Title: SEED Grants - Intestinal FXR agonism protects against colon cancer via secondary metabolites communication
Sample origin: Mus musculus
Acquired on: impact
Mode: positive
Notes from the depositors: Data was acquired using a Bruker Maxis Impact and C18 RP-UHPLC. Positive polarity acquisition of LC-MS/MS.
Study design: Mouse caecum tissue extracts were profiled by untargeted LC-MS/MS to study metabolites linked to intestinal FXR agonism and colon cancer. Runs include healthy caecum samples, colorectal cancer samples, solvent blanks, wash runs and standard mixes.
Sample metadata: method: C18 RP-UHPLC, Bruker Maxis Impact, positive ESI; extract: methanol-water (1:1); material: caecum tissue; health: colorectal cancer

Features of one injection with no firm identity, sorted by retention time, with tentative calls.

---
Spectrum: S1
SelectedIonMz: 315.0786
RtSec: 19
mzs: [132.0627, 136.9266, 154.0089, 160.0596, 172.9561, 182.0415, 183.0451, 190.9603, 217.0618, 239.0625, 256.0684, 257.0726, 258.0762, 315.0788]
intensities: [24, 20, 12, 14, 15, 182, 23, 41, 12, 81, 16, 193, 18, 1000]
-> [M+Na]+ of C10H16N2O8, probably EDTA, O=C(O)CN(CCN(CC(=O)O)CC(=O)O)CC(=O)O. Class: Carboxylic acids and derivatives.
Fragment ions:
- 315.0788 C10H16N2NaO8+ (precursor)
- 257.0726 C8H14N2NaO6+ loss of C2H2O2
- 239.0625 C8H12N2NaO5+ loss of C2H4O3
- 182.0415 C6H9NNaO4+
Possible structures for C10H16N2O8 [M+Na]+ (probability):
- EDTA, O=C(O)CN(CCN(CC(=O)O)CC(=O)O)CC(=O)O 0.89
- other 0.11

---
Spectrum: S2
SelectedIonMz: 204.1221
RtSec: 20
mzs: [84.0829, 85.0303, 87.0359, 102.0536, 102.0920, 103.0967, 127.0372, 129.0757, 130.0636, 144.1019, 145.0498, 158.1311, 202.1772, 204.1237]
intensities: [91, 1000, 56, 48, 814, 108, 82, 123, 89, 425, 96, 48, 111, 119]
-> Tentatively Acetylcarnitine, CC(=O)OC(CC(=O)O)C[N+](C)(C)C or a related isomer (C9H18NO4, [M]+).
Fragment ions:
- 204.1237 C9H18NO4+ (precursor)
- 145.0498 C6H9O4+ loss of C3H9N
- 144.1019 C7H14NO2+ loss of C2H4O2
- 127.0372 C6H7O3+ loss of C3H11NO
- 102.0920 C5H12NO+
- 102.0536 C4H8NO2+
- 85.0303 C4H5O2+
Possible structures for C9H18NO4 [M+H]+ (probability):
- Acetylcarnitine, CC(=O)OC(CC(=O)O)C[N+](C)(C)C 0.30
- other 0.70

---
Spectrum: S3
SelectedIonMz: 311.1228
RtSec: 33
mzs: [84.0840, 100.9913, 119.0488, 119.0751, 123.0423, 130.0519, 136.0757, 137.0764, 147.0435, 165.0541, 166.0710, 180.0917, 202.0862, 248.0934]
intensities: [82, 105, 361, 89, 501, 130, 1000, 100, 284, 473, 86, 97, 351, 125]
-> [M+H]+ of C14H18N2O6, probably Glutamyltyrosine, NC(CCC(=O)NC(Cc1ccc(O)cc1)C(=O)O)C(=O)O. Class: Carboxylic acids and derivatives.
Fragment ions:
- 248.0934 C13H14NO4+ loss of CH5NO2
- 202.0862 C12H12NO2+
- 166.0710 C5H12NO5+
- 165.0541 C9H9O3+
- 147.0435 C9H7O2+
- 136.0757 C8H10NO+ tyrosine immonium
- 123.0423 C7H7O2+
- 119.0488 C8H7O+
Possible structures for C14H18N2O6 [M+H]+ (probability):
- Glutamyltyrosine, NC(CCC(=O)NC(Cc1ccc(O)cc1)C(=O)O)C(=O)O 0.86
- other 0.14

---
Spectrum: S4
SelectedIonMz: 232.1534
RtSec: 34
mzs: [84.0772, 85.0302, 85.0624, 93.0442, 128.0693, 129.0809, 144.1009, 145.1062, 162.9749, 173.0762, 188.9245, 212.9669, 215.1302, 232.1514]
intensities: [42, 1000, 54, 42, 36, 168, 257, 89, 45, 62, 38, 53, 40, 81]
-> Ion formula C11H22NO4+; adduct and structure open. A better scan would help confirm this.
Fragment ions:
- 144.1009 C7H14NO2+ loss of C4H8O2
- 85.0302 C4H5O2+

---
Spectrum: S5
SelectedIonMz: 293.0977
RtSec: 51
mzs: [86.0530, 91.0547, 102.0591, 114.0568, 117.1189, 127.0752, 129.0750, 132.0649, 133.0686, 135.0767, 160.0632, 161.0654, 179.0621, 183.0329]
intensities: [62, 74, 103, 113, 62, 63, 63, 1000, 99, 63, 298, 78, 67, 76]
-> [M+H]+ of C10H16N2O8; best candidate, uncertain: EDTA, O=C(O)CN(CCN(CC(=O)O)CC(=O)O)CC(=O)O. Class: Carboxylic acids and derivatives.
Fragment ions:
- 135.0767 C4H11N2O3+
- 132.0649 C5H10NO3+
- 127.0752 C7H11O2+
- 114.0568 C5H8NO2+
- 91.0547 C7H7+
Possible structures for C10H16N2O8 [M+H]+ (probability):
- EDTA, O=C(O)CN(CCN(CC(=O)O)CC(=O)O)CC(=O)O 0.64
- other 0.36

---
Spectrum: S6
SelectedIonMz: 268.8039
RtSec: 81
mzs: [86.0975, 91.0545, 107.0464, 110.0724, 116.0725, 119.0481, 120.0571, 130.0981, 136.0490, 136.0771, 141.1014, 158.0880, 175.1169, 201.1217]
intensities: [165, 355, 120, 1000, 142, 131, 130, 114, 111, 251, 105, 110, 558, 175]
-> Not annotated.

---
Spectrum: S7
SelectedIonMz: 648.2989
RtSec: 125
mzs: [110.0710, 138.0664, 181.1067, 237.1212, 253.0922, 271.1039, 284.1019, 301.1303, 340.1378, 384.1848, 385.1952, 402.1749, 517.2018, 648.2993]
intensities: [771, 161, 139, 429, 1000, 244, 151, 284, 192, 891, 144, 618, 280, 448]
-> Ion C29H42N7O10+, likely [M+H]+ of C29H41N7O10; structure open. Class: Polypeptides.
Fragment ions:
- 648.2993 C29H42N7O10+ (precursor)
- 138.0664 C6H8N3O+
- 110.0710 C5H8N3+

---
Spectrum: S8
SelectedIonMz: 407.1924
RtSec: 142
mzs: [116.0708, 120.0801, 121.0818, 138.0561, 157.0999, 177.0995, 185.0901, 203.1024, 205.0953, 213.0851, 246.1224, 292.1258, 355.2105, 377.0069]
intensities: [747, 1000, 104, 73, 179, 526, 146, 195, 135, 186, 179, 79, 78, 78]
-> Ion formula probably C19H27N4O6+.
Fragment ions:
- 246.1224 C13H16N3O2+
- 203.1024 C8H15N2O4+
- 157.0999 C12H13+
- 138.0561 C7H8NO2+
- 120.0801 C8H10N+
- 116.0708 C5H10NO2+
Possible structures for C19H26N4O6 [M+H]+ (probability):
- NCC(=O)NC(Cc1ccccc1)C(=O)NC(CO)C(=O)N1CCCC1C(=O)O 0.23
- NC(Cc1ccccc1)C(=O)NCC(=O)NC(CO)C(=O)N1CCCC1C(=O)O (in silico) 0.04
- other 0.73

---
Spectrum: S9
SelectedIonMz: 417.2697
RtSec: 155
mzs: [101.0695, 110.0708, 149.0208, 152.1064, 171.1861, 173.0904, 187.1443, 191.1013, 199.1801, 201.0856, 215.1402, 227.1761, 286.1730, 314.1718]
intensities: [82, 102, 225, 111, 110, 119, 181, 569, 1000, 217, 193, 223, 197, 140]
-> Ion C19H37N4O6+, likely [M+H]+ of C19H36N4O6; structure open. Class: Polypeptides. A better scan would help confirm this.
Fragment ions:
- 314.1718 C14H24N3O5+
- 286.1730 C13H24N3O4+
- 227.1761 C12H23N2O2+
- 215.1402 C10H19N2O3+
- 201.0856 C8H13N2O4+
- 199.1801 C11H23N2O+
- 191.1013 C7H15N2O4+
- 187.1443 C9H19N2O2+
- 173.0904 C7H13N2O3+
- 171.1861 C10H23N2+
- 152.1064 C9H14NO+
- 149.0208 C3H5N2O5+
- 110.0708 C5H8N3+
- 101.0695 C4H9N2O+

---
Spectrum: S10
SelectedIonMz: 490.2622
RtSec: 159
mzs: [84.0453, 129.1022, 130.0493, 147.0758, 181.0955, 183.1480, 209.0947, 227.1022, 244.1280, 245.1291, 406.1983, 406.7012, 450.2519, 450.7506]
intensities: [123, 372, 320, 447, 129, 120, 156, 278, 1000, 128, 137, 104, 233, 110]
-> By mass alone: 84.0453 C4H6NO+.

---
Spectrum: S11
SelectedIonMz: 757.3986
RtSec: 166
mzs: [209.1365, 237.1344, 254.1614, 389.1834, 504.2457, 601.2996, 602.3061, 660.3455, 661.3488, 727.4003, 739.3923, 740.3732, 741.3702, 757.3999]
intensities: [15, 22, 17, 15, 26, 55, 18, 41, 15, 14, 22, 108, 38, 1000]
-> Tentatively [des-Phe(8), des-Arg(9)]-bradykinin, N=C(N)NCCCC(N)C(=O)N1CCCC1C(=O)N1CCCC1C(=O)NCC(=O)NC(Cc1ccccc1)C(=O)NC(CO)C(=O)N1CCCC1C(=O)O or a related isomer (C35H52N10O9, [M+H]+). A better scan would help confirm this.
Fragment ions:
- 757.3999 C35H53N10O9+ (precursor)
- 741.3702 C34H49N10O9+ loss of CH4
- 740.3732 C35H50N9O9+ loss of NH3
- 739.3923 C35H51N10O8+ loss of H2O
- 660.3455 C30H46N9O8+ loss of C5H7NO
Possible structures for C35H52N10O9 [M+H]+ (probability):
- [des-Phe(8), des-Arg(9)]-bradykinin, N=C(N)NCCCC(N)C(=O)N1CCCC1C(=O)N1CCCC1C(=O)NCC(=O)NC(Cc1ccccc1)C(=O)NC(CO)C(=O)N1CCCC1C(=O)O 0.62
- other 0.38

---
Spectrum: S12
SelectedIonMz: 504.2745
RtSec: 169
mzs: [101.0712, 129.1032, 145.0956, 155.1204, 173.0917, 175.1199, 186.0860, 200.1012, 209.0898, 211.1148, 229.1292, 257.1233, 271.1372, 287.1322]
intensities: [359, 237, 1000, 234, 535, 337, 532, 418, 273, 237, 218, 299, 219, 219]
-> By mass alone: 145.0956 C6H13N2O2+, 101.0712 C4H9N2O+.

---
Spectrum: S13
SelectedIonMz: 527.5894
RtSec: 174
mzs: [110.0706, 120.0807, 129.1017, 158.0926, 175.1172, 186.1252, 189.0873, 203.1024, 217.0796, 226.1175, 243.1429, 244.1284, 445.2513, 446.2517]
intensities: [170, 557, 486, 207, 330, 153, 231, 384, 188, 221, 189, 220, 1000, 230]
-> No confident match or formula.

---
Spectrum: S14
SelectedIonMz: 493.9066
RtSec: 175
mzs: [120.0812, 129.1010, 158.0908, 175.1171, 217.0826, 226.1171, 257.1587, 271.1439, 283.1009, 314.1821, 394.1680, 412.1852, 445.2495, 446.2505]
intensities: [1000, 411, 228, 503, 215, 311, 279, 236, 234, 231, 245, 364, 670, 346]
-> No annotation.

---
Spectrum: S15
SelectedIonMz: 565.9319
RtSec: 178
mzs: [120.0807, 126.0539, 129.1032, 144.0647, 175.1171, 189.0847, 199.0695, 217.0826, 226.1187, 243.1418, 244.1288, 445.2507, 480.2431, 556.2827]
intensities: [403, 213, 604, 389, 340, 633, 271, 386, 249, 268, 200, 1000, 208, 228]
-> No confident match or formula.

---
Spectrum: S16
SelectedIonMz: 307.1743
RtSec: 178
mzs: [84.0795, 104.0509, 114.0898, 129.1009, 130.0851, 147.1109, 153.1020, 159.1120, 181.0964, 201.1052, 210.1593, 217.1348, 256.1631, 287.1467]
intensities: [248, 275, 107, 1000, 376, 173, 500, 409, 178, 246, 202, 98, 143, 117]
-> By mass alone: 84.0795 C5H10N+. Possible markers: 84.0795 (lysine or pipecolate immonium).

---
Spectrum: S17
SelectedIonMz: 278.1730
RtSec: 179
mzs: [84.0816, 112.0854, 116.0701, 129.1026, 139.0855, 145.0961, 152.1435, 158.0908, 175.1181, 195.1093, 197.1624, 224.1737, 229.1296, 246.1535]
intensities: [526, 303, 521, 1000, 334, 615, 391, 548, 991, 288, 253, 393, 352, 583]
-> By mass alone: 116.0701 C5H10NO2+, 84.0816 C5H10N+. Possible markers: 84.0816 (lysine or pipecolate immonium).

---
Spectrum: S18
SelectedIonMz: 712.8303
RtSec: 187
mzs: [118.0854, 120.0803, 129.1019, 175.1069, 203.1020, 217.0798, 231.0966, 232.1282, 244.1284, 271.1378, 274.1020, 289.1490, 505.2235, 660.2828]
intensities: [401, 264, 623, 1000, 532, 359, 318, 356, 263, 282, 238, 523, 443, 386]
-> By mass alone: 118.0854 C5H12NO2+.

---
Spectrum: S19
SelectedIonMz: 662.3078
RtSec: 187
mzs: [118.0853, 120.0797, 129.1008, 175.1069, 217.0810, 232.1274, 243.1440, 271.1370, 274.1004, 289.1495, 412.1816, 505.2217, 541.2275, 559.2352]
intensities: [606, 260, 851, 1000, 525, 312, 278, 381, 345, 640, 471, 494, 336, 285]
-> By mass alone: 118.0853 C5H12NO2+.

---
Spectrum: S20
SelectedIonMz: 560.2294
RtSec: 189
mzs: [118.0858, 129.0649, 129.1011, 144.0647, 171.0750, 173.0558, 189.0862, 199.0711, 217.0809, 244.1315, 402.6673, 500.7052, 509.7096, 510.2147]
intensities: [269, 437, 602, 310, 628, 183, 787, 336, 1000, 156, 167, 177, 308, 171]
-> By mass alone: 118.0858 C5H12NO2+.

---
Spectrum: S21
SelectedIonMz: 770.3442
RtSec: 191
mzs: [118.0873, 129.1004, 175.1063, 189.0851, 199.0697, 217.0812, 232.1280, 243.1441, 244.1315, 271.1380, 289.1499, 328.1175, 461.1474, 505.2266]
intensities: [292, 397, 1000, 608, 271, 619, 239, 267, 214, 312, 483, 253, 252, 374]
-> By mass alone: 118.0873 C5H12NO2+.

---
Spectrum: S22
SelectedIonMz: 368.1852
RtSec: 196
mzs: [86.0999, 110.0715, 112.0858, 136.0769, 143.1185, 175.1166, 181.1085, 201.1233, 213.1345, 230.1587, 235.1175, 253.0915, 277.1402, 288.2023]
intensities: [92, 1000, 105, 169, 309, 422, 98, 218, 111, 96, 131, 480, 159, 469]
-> Unknown.

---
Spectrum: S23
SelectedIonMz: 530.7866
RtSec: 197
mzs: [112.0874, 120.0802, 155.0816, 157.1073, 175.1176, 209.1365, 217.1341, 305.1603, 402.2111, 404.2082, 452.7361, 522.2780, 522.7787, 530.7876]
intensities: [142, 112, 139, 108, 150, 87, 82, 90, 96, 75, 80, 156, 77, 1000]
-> Precursor loses C6H6 to 452.7361.

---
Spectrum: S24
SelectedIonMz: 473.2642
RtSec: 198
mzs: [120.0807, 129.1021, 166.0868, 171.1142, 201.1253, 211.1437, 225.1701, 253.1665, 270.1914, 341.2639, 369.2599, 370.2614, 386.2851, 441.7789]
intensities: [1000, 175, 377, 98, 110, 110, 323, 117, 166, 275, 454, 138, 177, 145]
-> No annotation.

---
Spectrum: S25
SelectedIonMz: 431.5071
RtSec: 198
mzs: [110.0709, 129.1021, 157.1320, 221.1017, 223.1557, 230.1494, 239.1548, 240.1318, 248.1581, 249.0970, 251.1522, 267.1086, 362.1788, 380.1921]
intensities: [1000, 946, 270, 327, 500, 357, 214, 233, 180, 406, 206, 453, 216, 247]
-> Not annotated.

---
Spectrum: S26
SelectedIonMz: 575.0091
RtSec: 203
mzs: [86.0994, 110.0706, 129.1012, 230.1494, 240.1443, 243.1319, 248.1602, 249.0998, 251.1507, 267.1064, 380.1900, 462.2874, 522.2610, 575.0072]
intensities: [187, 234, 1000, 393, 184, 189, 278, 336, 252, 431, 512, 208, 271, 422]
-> No confident match or formula.

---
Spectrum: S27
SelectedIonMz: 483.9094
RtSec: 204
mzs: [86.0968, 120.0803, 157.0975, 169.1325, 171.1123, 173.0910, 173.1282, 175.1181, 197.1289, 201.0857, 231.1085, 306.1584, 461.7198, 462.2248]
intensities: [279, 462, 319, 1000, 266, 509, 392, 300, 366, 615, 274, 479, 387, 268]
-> By mass alone: 86.0968 C5H12N+. Possible markers: 86.0968 (leucine or isoleucine immonium).

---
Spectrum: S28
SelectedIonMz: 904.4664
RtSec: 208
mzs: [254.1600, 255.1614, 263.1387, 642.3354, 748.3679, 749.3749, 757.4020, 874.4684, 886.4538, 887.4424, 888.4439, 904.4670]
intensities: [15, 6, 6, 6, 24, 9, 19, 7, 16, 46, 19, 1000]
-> Tentatively [des-Arg(9)]-bradykinin, N=C(N)NCCCC(N)C(=O)N1CCCC1C(=O)N1CCCC1C(=O)NCC(=O)NC(Cc1ccccc1)C(=O)NC(CO)C(=O)N1CCCC1C(=O)NC(Cc1ccccc1)C(=O)O or a related isomer (C44H61N11O10, [M+H]+). Class: Polypeptides.
Fragment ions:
- 904.4670 C44H62N11O10+ (precursor)
- 887.4424 C44H59N10O10+ loss of NH3
- 886.4538 C44H60N11O9+ loss of H2O
Possible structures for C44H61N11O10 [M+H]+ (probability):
- [des-Arg(9)]-bradykinin, N=C(N)NCCCC(N)C(=O)N1CCCC1C(=O)N1CCCC1C(=O)NCC(=O)NC(Cc1ccccc1)C(=O)NC(CO)C(=O)N1CCCC1C(=O)NC(Cc1ccccc1)C(=O)O 0.38
- other 0.62

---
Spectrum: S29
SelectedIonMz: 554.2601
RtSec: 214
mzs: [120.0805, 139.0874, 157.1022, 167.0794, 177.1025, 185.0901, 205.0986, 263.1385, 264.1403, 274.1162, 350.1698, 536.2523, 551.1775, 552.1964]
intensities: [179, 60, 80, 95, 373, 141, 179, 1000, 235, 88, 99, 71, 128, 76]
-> Ion formula probably C28H36N5O7+.
Fragment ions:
- 536.2523 C28H34N5O6+ loss of H2O
- 263.1385 C14H19N2O3+
- 205.0986 C11H13N2O2+
- 177.1025 C10H13N2O+
- 157.1022 C12H13+
- 139.0874 C7H11N2O+
- 120.0805 C8H10N+
Possible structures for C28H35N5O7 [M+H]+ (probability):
- NCC(=O)NC(Cc1ccccc1)C(=O)NC(CO)C(=O)N1CCCC1C(=O)NC(Cc1ccccc1)C(=O)O 0.08
- NC(=O)CCC(N)C(=O)NC(Cc1ccc(O)cc1)C(=O)N1CCCC1C(=O)NC(Cc1ccccc1)C(=O)O (in silico) 0.04
- other 0.88
